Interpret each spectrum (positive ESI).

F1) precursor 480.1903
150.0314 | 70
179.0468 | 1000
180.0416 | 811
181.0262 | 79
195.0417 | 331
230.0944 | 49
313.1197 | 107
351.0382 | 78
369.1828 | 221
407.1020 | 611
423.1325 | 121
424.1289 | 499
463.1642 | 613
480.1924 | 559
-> Precursor loses NH3 to 463.1642, C4H8 to 424.1289. Candidate ion formulas, none certain: C20H36NO8P2+ (100% of fragment height). Eluted at 3.7 min.

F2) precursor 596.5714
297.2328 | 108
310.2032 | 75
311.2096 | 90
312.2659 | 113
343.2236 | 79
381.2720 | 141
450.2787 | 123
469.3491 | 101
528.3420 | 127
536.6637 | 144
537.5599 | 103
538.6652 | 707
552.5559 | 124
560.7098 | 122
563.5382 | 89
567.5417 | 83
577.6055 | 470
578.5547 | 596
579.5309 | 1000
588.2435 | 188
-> Likely inorganic or metal-containing ion. Eluted at 22.2 min.

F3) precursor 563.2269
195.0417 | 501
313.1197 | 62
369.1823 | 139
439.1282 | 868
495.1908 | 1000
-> Unknown. Eluted at 4.2 min.

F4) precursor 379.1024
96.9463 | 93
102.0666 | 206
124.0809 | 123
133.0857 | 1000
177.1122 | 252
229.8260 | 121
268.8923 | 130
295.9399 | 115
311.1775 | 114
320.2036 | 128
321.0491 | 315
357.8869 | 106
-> By mass alone: 133.0857 C6H13O3+, 102.0666 C3H8N3O+. Often a marker: 133.0857 (polyethylene glycol unit); isomers are possible. Eluted at 2.4 min.

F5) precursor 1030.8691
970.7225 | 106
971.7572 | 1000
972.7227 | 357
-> Tentative composition C67H114NO6+. What was isolated is the M+2 isotope of that ion. Eluted at 22.3 min.

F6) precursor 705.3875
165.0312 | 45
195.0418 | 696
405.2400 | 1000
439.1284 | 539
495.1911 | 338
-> Candidate ion formulas, none certain: C35H63O10P2+ (100% of fragment height); C40H59NaO7P+ (100% of fragment height). Eluted at 12.6 min.

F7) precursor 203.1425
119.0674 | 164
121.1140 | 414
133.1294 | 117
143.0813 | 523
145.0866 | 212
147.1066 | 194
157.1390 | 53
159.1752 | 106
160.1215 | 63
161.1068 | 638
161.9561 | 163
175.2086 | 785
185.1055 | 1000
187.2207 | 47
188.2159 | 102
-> By mass alone: 161.1068 C10H13N2+. Eluted at 14.5 min.

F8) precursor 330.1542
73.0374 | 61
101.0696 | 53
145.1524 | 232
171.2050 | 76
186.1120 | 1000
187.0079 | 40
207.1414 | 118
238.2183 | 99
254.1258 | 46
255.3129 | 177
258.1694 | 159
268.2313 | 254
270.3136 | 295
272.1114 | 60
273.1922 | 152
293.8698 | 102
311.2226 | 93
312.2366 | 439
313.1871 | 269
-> Tentative composition C15H24NO7+. Eluted at 13.1 min.

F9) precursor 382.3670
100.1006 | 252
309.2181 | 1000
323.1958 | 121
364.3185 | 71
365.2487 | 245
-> Composition C24H48NO2+; not identified further. This scan alone may not settle the call. Some main peaks are unassigned, so the spectrum may be mixed. Eluted at 14.2 min.

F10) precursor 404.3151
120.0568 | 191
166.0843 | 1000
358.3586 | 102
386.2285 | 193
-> Tentative composition C25H42NO3+. Some main peaks are unassigned, so the spectrum may be mixed. Eluted at 7.4 min.

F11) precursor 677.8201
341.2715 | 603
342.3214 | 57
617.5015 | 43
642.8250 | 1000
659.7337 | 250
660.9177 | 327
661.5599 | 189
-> Likely inorganic or metal-containing ion. Eluted at 24.9 min.

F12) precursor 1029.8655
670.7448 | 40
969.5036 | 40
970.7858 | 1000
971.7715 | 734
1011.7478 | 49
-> Tentative composition C67H114NO6+. What was isolated is the M+1 isotope of that ion. Eluted at 22.4 min.

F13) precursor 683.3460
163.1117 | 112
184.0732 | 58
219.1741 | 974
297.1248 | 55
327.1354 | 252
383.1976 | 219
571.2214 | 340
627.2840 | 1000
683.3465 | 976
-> Precursor loses C4H8 to 627.2840. By mass alone: 163.1117 C11H15O+. Candidate ion formulas, none certain: C35H57O9P2+ (100% of fragment height); C40H53NaO6P+ (100% of fragment height). Eluted at 7.2 min.

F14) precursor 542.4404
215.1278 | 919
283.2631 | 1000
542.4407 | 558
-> Candidate ion formulas, none certain: C31H60NO6+ (63% of fragment height). Assuming C31H60NO6+: fragment formulas: 283.2631 C18H35O2+, 215.1278 C11H19O4+. Eluted at 7.4 min.

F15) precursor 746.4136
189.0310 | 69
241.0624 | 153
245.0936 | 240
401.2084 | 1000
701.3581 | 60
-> Candidate ion formulas, none certain: C37H66NO10P2+ (100% of fragment height). Eluted at 8.6 min.

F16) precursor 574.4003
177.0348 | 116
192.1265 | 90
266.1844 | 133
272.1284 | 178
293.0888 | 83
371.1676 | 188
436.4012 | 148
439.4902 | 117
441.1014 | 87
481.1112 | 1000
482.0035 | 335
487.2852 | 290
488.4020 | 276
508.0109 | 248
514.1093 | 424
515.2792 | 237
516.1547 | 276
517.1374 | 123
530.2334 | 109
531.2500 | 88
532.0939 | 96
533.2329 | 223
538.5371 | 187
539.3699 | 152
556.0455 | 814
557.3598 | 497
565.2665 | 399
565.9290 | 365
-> Precursor loses C3H2O3 to 488.4020. Eluted at 6.1 min.

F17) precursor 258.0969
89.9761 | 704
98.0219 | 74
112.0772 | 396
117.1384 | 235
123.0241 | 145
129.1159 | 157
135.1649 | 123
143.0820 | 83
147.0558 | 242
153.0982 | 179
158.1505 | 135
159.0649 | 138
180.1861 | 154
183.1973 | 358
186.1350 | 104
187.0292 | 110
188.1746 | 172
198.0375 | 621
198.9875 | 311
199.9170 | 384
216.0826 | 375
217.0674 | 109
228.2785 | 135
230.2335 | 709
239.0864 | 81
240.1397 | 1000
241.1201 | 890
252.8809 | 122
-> By mass alone: 159.0649 C7H11O4+. Eluted at 24.4 min.

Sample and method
MS platform: LTQ Velos ETD
Preparation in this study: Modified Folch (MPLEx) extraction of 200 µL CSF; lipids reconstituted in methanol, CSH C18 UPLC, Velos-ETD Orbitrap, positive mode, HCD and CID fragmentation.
Method: lipidomics LC-MS/MS positive mode
Run type: pooled QC
Data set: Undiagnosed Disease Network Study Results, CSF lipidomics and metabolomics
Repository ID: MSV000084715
